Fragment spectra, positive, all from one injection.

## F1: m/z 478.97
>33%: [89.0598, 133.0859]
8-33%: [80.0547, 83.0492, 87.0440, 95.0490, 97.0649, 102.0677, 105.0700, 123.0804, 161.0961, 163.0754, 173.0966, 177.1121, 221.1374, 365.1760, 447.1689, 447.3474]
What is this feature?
Fragments with one fitting formula: 133.0859 C6H13O3+, 123.0804 C8H11O+, 105.0700 C8H9+, 97.0649 C6H9O+, 95.0490 C6H7O+, 89.0598 C4H9O2+, 87.0440 C4H7O2+, 83.0492 C5H7O+. Formula: undetermined. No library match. Elutes at 6.1 min.

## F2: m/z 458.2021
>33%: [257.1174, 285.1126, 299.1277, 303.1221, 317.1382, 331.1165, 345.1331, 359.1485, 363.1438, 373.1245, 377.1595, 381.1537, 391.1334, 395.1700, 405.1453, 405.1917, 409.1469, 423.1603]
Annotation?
Formula: undetermined. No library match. Elutes at 6.2 min.

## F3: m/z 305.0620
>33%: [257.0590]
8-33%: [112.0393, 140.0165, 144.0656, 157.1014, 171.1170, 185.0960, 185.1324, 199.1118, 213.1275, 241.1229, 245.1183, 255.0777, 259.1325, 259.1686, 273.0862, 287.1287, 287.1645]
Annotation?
Fragments with one fitting formula: 144.0656 C6H10NO3+, 112.0393 C5H6NO2+. Formula: undetermined. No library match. Elutes at 6.0 min.

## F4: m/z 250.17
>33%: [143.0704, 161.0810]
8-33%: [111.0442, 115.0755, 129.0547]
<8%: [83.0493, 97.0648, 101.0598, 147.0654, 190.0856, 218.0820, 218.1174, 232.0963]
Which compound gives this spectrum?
Formula: undetermined. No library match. Elutes at 5.7 min.

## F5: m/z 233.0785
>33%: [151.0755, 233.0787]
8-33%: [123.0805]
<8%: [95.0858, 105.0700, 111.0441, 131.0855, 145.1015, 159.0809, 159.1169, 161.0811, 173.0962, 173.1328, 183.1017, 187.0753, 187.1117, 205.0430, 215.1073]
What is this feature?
Fragments with one fitting formula: 161.0811 C7H13O4+, 131.0855 C10H11+, 123.0805 C8H11O+, 111.0441 C6H7O2+, 105.0700 C8H9+, 95.0858 C7H11+. Formula: undetermined. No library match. Elutes at 5.7 min.

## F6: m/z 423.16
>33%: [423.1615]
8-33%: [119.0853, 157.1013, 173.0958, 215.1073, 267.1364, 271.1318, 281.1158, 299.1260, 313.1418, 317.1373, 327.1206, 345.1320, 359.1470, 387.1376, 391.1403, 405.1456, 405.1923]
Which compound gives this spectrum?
Reads as metal adduct ion. Elutes at 5.9 min.

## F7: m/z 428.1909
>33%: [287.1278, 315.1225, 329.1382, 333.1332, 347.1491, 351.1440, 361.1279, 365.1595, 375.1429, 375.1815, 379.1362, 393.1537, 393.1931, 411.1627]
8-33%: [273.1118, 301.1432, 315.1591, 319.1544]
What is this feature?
Formula: undetermined. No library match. Elutes at 6.1 min.

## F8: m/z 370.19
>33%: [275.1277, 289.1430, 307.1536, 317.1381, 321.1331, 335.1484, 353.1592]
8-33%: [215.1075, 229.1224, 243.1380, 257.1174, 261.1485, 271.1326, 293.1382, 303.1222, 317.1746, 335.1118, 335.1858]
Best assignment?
Likely calcium adduct ion: CaC17H32NO5+. Elutes at 6.2 min.

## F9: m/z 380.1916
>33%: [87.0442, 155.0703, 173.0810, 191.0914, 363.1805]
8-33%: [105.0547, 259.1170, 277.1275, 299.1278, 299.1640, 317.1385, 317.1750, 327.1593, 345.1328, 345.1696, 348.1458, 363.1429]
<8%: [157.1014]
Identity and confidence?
Fragments with one fitting formula: 173.0810 C8H13O4+, 157.1014 C12H13+, 155.0703 C8H11O3+, 105.0547 C4H9O3+, 87.0442 C4H7O2+. Formula: undetermined. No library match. Elutes at 6.2 min.

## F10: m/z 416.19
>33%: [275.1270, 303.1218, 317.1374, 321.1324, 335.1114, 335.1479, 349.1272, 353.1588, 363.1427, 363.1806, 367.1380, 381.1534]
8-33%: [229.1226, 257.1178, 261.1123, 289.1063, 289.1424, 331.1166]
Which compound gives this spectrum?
Formula: undetermined. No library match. Elutes at 5.7 min.

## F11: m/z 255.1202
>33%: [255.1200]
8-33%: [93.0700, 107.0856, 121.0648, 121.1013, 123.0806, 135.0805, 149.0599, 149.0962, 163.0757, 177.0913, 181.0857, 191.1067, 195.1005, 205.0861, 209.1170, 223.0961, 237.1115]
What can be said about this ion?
Fragments with one fitting formula: 93.0700 C7H9+. Formula: undetermined. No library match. Elutes at 5.7 min.

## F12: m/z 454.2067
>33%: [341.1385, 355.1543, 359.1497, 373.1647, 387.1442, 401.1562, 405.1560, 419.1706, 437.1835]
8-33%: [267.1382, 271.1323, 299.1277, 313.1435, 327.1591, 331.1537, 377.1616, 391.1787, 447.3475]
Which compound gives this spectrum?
Formula: undetermined. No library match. Elutes at 6.0 min.

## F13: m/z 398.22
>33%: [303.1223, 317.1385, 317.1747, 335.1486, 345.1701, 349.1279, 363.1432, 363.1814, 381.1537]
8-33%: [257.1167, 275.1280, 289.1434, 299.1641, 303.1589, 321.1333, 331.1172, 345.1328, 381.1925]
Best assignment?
Formula: undetermined. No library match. Elutes at 6.1 min.

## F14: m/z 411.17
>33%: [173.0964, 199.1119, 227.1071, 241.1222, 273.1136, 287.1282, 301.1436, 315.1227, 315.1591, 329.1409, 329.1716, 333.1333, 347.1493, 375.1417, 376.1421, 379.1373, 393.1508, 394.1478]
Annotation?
Likely calcium adduct ion: CaC16H34NO6Cl+. Elutes at 5.7 min.

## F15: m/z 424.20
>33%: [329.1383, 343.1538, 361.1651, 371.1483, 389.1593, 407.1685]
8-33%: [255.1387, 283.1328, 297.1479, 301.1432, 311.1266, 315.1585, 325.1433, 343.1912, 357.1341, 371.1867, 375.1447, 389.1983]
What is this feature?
Formula: undetermined. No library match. Elutes at 6.0 min.

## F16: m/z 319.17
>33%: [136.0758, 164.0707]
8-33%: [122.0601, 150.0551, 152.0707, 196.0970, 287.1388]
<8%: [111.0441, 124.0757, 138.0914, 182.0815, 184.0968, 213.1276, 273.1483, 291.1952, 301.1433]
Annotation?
Formula: undetermined. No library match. Elutes at 5.9 min.

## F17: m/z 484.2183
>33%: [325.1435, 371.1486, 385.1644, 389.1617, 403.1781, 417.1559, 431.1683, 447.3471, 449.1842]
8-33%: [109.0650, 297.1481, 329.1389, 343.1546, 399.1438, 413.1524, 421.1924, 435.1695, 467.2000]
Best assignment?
Fragments with one fitting formula: 109.0650 C7H9O+. Formula: undetermined. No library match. Elutes at 5.9 min.

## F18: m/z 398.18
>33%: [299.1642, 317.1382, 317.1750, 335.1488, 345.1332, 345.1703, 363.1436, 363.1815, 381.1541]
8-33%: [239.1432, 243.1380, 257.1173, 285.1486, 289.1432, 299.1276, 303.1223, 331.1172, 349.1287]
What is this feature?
Formula: undetermined. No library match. Elutes at 5.8 min.

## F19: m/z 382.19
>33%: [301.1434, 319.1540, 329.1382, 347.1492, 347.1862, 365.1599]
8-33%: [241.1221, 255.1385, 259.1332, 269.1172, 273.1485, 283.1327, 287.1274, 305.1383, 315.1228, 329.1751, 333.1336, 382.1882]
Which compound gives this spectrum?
Reads as metal adduct ion. Elutes at 6.1 min.

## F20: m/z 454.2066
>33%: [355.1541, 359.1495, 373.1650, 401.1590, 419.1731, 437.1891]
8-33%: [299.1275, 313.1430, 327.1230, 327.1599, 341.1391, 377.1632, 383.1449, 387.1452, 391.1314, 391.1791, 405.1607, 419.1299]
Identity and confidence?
Formula: undetermined. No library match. Elutes at 5.6 min.

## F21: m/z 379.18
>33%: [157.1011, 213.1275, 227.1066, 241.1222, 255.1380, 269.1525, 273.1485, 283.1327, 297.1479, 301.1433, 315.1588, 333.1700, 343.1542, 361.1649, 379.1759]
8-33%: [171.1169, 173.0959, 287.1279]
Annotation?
Likely calcium adduct ion: CaC16H34NO4Cl+. Elutes at 6.1 min.

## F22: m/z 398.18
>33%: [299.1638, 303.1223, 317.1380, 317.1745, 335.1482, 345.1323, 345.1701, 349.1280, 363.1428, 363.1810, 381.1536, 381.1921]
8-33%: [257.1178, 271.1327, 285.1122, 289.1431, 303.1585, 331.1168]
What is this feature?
Formula: undetermined. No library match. Elutes at 6.2 min.

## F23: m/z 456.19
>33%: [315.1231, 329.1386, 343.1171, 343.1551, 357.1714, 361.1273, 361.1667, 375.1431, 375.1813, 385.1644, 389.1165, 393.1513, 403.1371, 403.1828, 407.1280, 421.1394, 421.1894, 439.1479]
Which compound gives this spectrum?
Formula: undetermined. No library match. Elutes at 5.7 min.

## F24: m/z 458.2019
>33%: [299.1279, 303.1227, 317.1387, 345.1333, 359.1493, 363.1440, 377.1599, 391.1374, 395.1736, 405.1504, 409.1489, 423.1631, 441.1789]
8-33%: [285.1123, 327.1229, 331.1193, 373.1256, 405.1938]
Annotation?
Formula: undetermined. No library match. Elutes at 5.8 min.

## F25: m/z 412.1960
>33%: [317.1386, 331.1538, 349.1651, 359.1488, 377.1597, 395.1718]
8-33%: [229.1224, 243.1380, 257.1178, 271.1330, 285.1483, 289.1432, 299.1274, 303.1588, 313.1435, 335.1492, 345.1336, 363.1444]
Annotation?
Formula: undetermined. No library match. Elutes at 6.0 min.

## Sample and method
Source given for the study: environmental samples
Acquired on: Q Exactive
Preparation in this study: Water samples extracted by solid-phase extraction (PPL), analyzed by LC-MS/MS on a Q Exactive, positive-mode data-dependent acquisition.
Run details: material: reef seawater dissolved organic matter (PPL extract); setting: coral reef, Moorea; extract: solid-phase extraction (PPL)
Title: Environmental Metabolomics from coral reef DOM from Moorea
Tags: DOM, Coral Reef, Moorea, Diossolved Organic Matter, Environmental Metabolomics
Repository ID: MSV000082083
